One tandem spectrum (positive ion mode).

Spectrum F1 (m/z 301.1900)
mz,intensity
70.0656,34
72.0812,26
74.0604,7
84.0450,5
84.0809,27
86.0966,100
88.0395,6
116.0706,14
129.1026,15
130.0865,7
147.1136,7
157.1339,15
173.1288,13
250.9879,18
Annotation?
By mass alone: 173.1288 C8H17N2O2+, 157.1339 C8H17N2O+, 130.0865 C6H12NO2+, 129.1026 C6H13N2O+, 116.0706 C5H10NO2+, 88.0395 C3H6NO2+, 86.0966 C5H12N+, 84.0809 C5H10N+, 84.0450 C4H6NO+, 74.0604 C3H8NO+, 72.0812 C4H10N+, 70.0656 C4H8N+. Tentative formulas, best first: C18H25N2O2+ (score 0.08, explains 81%). RT = 1.8 min

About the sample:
Organism or sample type: Mus musculus
Acquired on: Q Exactive
Study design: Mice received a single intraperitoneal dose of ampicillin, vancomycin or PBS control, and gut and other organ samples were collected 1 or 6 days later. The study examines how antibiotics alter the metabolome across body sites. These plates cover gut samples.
Extract: methanol-water (1:1)
Method: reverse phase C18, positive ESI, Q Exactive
Title: ABX 3D Mouse Plates 1-16
